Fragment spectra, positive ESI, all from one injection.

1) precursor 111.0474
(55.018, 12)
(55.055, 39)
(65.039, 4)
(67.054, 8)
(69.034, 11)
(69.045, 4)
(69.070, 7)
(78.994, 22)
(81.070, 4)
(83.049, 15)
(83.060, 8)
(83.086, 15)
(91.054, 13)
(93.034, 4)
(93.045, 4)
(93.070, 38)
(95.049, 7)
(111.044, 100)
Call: Unknown. Retention 954 s.

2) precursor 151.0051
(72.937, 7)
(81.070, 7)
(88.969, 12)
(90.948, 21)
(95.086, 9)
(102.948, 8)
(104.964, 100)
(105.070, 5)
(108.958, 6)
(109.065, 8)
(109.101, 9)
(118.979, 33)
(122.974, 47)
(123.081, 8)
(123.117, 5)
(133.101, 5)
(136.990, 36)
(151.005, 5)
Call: Reads as inorganic or metal-containing ion. Estimated probability 0.80. Retention 954 s.

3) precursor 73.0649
(55.055, 100) C4H7+
(58.042, 4)
(73.065, 54) precursor
Call: C4H9O+; most likely C4H8O as [M+H]+. No structure assigned. Estimated probability 0.95. Retention 956 s.
Structure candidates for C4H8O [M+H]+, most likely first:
Butanone, CCC(C)=O: 47%
2-methylpropanal, CC(C)C=O: 11%
none of these: 42%

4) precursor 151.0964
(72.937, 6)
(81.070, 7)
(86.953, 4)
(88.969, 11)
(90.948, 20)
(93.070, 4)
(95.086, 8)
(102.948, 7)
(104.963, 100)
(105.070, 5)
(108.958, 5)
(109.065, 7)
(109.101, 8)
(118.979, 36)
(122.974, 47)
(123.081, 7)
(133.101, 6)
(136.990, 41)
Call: C6H15O4+; most likely C6H14O4 as [M+H]+. No structure assigned. Much of the strong signal is not assigned to this ion. Retention 956 s.

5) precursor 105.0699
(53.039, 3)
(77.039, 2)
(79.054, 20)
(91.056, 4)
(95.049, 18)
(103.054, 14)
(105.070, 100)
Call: Ion formula C8H9+; adduct and structure open. Retention 956 s.

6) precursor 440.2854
(59.049, 49) C3H7O+
(115.076, 12) C6H11O2+
(117.055, 100) C5H9O3+
Call: C20H42NO9+; most likely C20H38O9 as [M+NH4]+. No structure assigned. Estimated probability 0.85. Retention 957 s.

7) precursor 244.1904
(55.055, 9) C4H7+
(56.050, 100) C3H6N+
(58.065, 14) C3H8N+
(59.049, 100) C3H7O+
(70.065, 4) C4H8N+
(72.081, 10) C4H10N+
(83.049, 21) C5H7O+
(88.076, 13) C4H10NO+
(98.060, 13) C5H8NO+
(106.086, 4) C4H12NO2+
(116.071, 8) C5H10NO2+
(128.107, 46) C7H14NO+
(140.107, 19) C8H14NO+
(146.118, 94) C7H16NO2+
(160.040, 5)
(170.118, 9) C9H16NO2+
(181.066, 4)
(244.191, 41) precursor
Call: [M+H]+ of C13H25NO3; best candidate, uncertain: CC(C)(O)CON1C(C)(C)CC(=O)CC1(C)C. Estimated probability 0.62. Retention 957 s.
Structure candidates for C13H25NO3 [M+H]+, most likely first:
CC(C)(O)CON1C(C)(C)CC(=O)CC1(C)C: 62%
CC(C)(O)CON1CCC(=O)C(C)(C)C1(C)C: 7%
none of these: 31%

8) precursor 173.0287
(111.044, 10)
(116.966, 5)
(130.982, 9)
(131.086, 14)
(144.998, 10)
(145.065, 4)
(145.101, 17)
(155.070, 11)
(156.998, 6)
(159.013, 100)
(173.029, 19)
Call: By mass alone: 111.044 C6H7O2+. Retention 957 s.

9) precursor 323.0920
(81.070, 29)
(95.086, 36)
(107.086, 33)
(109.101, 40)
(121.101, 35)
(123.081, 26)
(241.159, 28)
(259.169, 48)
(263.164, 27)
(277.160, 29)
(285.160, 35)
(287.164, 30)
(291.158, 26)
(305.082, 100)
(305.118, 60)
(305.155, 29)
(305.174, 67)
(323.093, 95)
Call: Neutral losses: H2O to 305.082. By mass alone: 123.081 C8H11O+, 121.101 C9H13+, 109.101 C8H13+, 107.086 C8H11+, 95.086 C7H11+, 81.070 C6H9+. Retention 958 s.

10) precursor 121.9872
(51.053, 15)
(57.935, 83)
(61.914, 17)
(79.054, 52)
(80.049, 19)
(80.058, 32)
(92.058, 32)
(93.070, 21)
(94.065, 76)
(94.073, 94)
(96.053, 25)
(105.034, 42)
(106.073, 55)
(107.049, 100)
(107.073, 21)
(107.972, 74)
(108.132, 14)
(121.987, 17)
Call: Unassigned. Retention 958 s.

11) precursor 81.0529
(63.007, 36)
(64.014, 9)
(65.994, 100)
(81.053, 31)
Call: Ion formula probably C5H6N+. What was isolated is the M+1 isotope of that ion. Retention 960 s.

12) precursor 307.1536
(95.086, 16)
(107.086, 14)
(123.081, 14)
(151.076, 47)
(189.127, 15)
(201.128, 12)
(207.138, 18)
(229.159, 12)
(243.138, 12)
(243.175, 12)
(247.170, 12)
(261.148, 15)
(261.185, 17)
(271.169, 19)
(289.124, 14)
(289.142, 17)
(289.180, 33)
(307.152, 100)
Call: Neutral losses: H2O to 289.142, CH2O2 to 261.148, CH2O2 + H2O to 243.138. By mass alone: 123.081 C8H11O+, 107.086 C8H11+, 95.086 C7H11+. Retention 960 s.

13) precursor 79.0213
(61.011, 22) C2H5S+
(62.019, 5)
(63.998, 65)
(79.021, 100) precursor
Call: Dimethyl sulfoxide, C[S+](C)[O-]; C2H6OS, [M+H]+. No standard was run. Estimated probability 0.90. Retention 961 s.
Structure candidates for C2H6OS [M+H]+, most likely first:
Dimethyl sulfoxide, C[S+](C)[O-]: 90%
none of these: 10%

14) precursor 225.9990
(179.994, 80) C8H6NS2+
(198.004, 5) C8H8NOS2+
(207.989, 100) C9H6NOS2+
(225.999, 51) precursor
Call: Likely 2-(1,3-benzothiazol-2-ylsulfanyl)acetic acid, O=C(O)CSc1nc2ccccc2s1 (C9H7NO2S2, [M+H]+). Class: Benzothiazoles. Estimated probability 0.79. Retention 964 s.
Structure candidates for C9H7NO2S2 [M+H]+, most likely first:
2-(1,3-benzothiazol-2-ylsulfanyl)acetic acid, O=C(O)CSc1nc2ccccc2s1: 79%
none of these: 21%

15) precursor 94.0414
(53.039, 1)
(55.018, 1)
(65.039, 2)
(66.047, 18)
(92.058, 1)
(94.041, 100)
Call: Neutral losses: CO to 66.047. By mass alone: 65.039 C5H5+, 55.018 C3H3O+. Retention 965 s.

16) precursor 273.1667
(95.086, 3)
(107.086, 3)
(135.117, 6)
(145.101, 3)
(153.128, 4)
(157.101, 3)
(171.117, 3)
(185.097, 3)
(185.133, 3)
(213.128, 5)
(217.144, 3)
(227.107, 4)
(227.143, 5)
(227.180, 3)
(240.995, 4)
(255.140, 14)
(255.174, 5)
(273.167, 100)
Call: By mass alone: 171.117 C13H15+, 157.101 C12H13+, 145.101 C11H13+, 135.117 C10H15+, 107.086 C8H11+, 95.086 C7H11+. Retention 966 s.

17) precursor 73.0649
(55.055, 100) C4H7+
(58.042, 4)
(73.065, 53) precursor
Call: C4H9O+; most likely C4H8O as [M+H]+. No structure assigned. Class: Organooxygen compounds. Estimated probability 0.95. Retention 967 s.
Structure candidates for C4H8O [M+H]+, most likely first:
Butanone, CCC(C)=O: 47%
2-methylpropanal, CC(C)C=O: 11%
none of these: 42%

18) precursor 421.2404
(81.070, 13) C6H9+
(89.060, 24) C4H9O2+
(93.070, 17) C7H9+
(95.086, 21) C7H11+
(97.065, 17) C6H9O+
(109.065, 14) C7H9O+
(109.101, 24) C8H13+
(119.086, 17) C9H11+
(121.101, 21) C9H13+
(133.101, 17) C10H13+
(137.096, 18) C9H13O+
(139.075, 14) C8H11O2+
(149.096, 16) C10H13O+
(177.089, 80)
(207.099, 100)
(283.151, 22)
(389.193, 29)
(403.208, 24)
Call: Ion formula probably C18H38NaO9+. This ion alone may not settle the call. Estimated probability 0.84. Retention 970 s.

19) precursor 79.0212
(61.011, 22) C2H5S+
(62.019, 5)
(63.998, 63)
(79.021, 100) precursor
Call: Dimethyl sulfoxide, C[S+](C)[O-]; C2H6OS, [M+H]+. No standard was run. Estimated probability 0.90. Retention 971 s.
Structure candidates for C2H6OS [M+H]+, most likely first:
Dimethyl sulfoxide, C[S+](C)[O-]: 90%
none of these: 10%

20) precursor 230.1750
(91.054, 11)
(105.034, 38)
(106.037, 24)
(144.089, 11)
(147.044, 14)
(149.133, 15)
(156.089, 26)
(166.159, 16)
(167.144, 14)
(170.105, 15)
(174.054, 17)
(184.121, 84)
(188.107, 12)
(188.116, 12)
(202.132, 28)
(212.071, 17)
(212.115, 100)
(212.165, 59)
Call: Ion formula C12H24NO3+; adduct and structure open. This scan alone may not settle the call. Retention 972 s.

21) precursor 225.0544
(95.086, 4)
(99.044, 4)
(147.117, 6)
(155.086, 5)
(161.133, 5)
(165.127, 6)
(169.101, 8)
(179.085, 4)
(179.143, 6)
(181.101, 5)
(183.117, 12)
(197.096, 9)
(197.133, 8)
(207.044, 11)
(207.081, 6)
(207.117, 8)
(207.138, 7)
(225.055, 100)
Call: Ion formula C14H9O3+; adduct and structure open. May be an in-source fragment. Retention 973 s.

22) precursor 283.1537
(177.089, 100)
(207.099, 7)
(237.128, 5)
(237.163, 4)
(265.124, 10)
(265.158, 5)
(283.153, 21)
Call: Ion formula C15H23O5+; adduct and structure open. This scan alone may not settle the call. Much of the strong signal is not assigned to this ion. Retention 973 s.

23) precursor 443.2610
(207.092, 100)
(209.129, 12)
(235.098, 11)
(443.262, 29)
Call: Unassigned. Retention 975 s.

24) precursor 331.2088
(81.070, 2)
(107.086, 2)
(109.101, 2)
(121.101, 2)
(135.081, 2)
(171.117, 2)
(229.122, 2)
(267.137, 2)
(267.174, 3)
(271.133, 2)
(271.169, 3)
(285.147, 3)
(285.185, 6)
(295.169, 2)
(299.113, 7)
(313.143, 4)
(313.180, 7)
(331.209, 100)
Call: By mass alone: 171.117 C13H15+, 135.081 C9H11O+, 121.101 C9H13+, 109.101 C8H13+, 107.086 C8H11+, 81.070 C6H9+. Retention 975 s.

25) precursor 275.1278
(95.086, 13) C7H11+
(105.034, 21) C7H5O+
(145.101, 12) C11H13+
(146.060, 17)
(159.117, 12) C12H15+
(173.097, 11) C12H13O+
(183.117, 11) C14H15+
(187.112, 12) C13H15O+
(201.128, 16) C14H17O+
(211.112, 14) C15H15O+
(215.107, 17) C14H15O2+
(215.143, 15)
(229.123, 35) C15H17O2+
(229.159, 23)
(257.117, 23)
(257.154, 37)
(257.190, 13)
(275.128, 100) precursor
Call: Ion formula C16H19O4+; adduct and structure open. Estimated probability 0.99. Retention 976 s.

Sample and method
MS platform: Q Exactive HF
This injection: setting: river, Luxembourg monitoring; material: river surface water; method: LC-HRMS Q Exactive HF, positive mode; extract: solid-phase extraction (HLB disk), acetonitrile/water 10:90
Dataset: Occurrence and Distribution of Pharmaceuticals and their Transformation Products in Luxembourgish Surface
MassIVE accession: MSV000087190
